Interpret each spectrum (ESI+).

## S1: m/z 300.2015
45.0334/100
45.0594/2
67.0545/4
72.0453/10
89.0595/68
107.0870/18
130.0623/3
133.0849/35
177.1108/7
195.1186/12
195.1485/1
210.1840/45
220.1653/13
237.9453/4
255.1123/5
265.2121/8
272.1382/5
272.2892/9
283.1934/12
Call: [M+NH4]+ of C12H26O7, probably Hexaethylene glycol, OCCOCCOCCOCCOCCOCCO. (p = 0.86). Retention time: 105.5 min.
Structure candidates for C12H26O7 [M+NH4]+, most likely first: Hexaethylene glycol, OCCOCCOCCOCCOCCOCCO (0.86); none of these (0.14)

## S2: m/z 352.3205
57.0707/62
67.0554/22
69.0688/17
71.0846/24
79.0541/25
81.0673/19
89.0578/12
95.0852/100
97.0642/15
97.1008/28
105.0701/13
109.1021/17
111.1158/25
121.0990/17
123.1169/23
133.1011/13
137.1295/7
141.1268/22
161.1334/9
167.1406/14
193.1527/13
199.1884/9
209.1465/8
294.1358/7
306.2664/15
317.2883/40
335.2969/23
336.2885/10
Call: Tentative composition C22H42NO2+. (p = 0.83). Retention time: 104.0 min.

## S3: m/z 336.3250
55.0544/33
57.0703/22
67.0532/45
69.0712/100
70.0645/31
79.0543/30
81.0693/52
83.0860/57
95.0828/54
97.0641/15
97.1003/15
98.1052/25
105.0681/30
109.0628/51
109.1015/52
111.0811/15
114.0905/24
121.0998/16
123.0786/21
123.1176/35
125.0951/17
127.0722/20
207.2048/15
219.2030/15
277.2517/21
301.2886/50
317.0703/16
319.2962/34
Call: Losses from the precursor: H2O + NH3 to 301.2886, C3H9N to 277.2517. The ion is C22H42NO+. (p = 0.97). Retention time: 104.6 min.

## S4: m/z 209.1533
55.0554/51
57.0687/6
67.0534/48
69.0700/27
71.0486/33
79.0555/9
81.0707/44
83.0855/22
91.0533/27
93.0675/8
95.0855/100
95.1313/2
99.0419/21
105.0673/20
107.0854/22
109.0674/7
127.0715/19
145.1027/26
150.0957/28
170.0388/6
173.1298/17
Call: C13H21O2+; most likely C13H20O2 as [M+H]+. No structure assigned. (p = 0.78). Retention time: 105.4 min.

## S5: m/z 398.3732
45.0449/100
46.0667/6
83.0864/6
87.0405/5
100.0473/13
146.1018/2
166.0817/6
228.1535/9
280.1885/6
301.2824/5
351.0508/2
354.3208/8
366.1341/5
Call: Small ions: 83.0864 C6H11+. Ranked ion formulas (unconfirmed): C23H48N3O2+, score 0.09. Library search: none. Retention time: 104.3 min.

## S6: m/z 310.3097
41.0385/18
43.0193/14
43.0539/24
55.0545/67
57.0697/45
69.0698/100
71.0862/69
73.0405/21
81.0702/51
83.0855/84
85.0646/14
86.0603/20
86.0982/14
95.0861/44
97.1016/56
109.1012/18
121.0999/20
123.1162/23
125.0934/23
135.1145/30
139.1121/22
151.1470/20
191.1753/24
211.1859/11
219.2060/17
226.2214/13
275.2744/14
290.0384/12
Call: Losses from the precursor: H2O + NH3 to 275.2744. C20H40NO+; most likely C20H39NO as [M+H]+. No structure assigned. (p = 0.84). Retention time: 105.0 min.

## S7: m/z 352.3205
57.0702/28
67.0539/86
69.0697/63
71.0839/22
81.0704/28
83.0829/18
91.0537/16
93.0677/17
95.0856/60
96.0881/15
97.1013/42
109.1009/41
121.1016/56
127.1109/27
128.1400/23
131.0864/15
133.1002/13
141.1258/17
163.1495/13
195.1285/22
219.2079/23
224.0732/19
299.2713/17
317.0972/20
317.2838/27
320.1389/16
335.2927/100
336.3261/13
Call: Losses from the precursor: NH3 to 335.2927, H2O + NH3 to 317.2838. A weak lead: FA 22:3, C22H38O2, [M+NH4]+. (p = 0.55). Retention time: 105.2 min.

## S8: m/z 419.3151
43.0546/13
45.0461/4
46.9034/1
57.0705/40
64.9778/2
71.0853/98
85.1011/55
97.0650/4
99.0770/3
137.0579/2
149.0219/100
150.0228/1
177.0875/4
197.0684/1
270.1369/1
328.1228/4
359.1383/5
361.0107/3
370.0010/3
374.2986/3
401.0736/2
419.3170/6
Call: The ion is C26H43O4+. Class: Benzene and substituted derivatives. This scan alone may not settle the call. (p = 0.98). Retention time: 103.8 min.

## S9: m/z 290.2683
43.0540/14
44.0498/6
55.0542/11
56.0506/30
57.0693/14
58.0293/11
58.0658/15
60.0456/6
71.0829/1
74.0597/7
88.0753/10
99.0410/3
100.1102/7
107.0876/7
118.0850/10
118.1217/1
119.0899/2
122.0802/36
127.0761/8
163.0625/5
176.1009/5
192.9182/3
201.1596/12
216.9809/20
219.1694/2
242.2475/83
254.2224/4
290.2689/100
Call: C16H36NO3+; most likely C16H35NO3 as [M+H]+. No structure assigned. (p = 0.73). Retention time: 104.9 min.
Structure candidates for C16H35NO3 [M+H]+, most likely first: N,N-bis(2-hydroxyethyl)dodecan-1-amine oxide, CCCCCCCCCCCC[N+]([O-])(CCO)CCO (0.37); none of these (0.63)

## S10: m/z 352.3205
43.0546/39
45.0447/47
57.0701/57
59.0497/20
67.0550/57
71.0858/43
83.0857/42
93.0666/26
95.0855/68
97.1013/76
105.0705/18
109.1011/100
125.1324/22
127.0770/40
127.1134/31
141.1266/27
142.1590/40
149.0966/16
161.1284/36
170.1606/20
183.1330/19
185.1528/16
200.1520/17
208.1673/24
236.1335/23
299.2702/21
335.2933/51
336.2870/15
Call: Losses from the precursor: NH3 to 335.2933. Tentative composition C22H42NO2+. (p = 0.83). Retention time: 104.7 min.

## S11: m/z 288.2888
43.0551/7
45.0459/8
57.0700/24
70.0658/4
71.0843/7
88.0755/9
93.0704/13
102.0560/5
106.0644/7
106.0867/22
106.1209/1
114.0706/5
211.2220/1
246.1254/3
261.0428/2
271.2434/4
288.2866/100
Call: Small ions: 106.0867 C4H12NO2+, 88.0755 C4H10NO+, 57.0700 C4H9+. Ranked ion formulas (unconfirmed): C17H38NO2+, score 0.66. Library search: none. Retention time: 104.9 min.

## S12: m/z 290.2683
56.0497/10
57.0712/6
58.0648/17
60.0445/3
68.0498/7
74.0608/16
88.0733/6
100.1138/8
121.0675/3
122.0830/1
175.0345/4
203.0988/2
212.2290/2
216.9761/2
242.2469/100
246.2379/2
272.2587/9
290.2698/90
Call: Tentatively N,N-bis(2-hydroxyethyl)dodecan-1-amine oxide, CCCCCCCCCCCC[N+]([O-])(CCO)CCO or a related isomer (C16H35NO3, [M+H]+). Class: Organonitrogen compounds. (p = 0.51). Retention time: 105.5 min.
Structure candidates for C16H35NO3 [M+H]+, most likely first: N,N-bis(2-hydroxyethyl)dodecan-1-amine oxide, CCCCCCCCCCCC[N+]([O-])(CCO)CCO (0.30); none of these (0.70)

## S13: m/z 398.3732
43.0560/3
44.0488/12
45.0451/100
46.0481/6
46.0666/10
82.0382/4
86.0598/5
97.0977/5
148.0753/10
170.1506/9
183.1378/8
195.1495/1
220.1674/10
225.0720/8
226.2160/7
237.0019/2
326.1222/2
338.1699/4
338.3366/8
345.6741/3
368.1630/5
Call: Small ions: 44.0488 C2H6N+. Ranked ion formulas (unconfirmed): C23H48N3O2+, score 0.18. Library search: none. Retention time: 105.4 min.

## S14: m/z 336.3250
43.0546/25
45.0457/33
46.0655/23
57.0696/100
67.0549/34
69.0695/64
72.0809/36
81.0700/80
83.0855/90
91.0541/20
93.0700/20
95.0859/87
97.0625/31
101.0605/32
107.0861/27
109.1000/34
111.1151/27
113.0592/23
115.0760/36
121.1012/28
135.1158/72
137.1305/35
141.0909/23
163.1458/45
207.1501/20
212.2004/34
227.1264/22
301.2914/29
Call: A weak lead: FA 22:2 amide, C22H41NO, [M+H]+. This scan alone may not settle the call. (p = 0.54). Retention time: 105.2 min.

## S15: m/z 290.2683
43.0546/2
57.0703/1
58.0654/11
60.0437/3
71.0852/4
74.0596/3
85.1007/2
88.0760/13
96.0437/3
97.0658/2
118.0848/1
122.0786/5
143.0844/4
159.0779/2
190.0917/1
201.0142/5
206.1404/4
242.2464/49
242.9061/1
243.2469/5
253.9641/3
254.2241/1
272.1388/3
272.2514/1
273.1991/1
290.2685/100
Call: C16H36NO3+; most likely C16H35NO3 as [M+H]+. No structure assigned. (p = 0.74). Retention time: 104.3 min.
Structure candidates for C16H35NO3 [M+H]+, most likely first: N,N-bis(2-hydroxyethyl)dodecan-1-amine oxide, CCCCCCCCCCCC[N+]([O-])(CCO)CCO (0.46); none of these (0.54)

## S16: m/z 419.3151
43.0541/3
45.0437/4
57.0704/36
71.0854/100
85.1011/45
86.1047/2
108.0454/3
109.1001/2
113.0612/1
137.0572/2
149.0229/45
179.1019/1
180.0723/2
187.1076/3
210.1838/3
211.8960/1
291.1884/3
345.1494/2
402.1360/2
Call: Small ions: 85.1011 C6H13+, 71.0854 C5H11+, 57.0704 C4H9+. Formula: undetermined. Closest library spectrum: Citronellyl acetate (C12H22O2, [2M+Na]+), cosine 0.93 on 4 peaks; too weak to name it. Retention time: 105.0 min.

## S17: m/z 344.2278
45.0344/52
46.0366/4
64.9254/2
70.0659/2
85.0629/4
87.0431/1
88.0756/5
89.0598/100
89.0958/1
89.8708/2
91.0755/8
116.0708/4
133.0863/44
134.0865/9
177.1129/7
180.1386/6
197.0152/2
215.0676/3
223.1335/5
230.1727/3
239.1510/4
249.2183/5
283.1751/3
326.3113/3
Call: Tentatively heptaethylene glycol, OCCOCCOCCOCCOCCOCCOCCO (C14H30O8, [M+NH4]+). Class: Organooxygen compounds. (p = 0.50). Retention time: 105.3 min.
Structure candidates for C14H30O8 [M+NH4]+, most likely first: heptaethylene glycol, OCCOCCOCCOCCOCCOCCOCCO (0.50); none of these (0.50)

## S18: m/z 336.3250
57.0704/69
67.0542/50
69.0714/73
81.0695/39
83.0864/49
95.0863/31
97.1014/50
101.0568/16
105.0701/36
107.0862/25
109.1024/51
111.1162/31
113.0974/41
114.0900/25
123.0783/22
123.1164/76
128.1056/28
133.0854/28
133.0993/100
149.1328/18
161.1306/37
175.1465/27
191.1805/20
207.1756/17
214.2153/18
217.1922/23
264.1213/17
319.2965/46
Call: Tentative composition C22H42NO+. Retention time: 104.1 min.

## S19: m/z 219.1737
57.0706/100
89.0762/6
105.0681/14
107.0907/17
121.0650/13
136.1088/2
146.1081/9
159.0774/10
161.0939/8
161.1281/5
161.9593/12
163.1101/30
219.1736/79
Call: The ion is C15H23O+. This scan alone may not settle the call. (p = 0.98). Retention time: 104.8 min.
Structure candidates for C15H22O [M+H]+, most likely first: C=C1C=C(C(C)(C)C)C(=O)C(C(C)(C)C)=C1 (0.16); 3,5-Di-tert-butylbenzaldehyde, CC(C)(C)c1cc(C=O)cc(C(C)(C)C)c1 (0.04); none of these (0.80)

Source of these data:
Species: Homo sapiens
Mass spectrometer: 6545 Q-TOF LC/MS
Study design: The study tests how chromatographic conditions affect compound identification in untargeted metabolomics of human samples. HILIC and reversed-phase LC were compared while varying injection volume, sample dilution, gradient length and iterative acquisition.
This injection: dose: 20 uL injection
Study: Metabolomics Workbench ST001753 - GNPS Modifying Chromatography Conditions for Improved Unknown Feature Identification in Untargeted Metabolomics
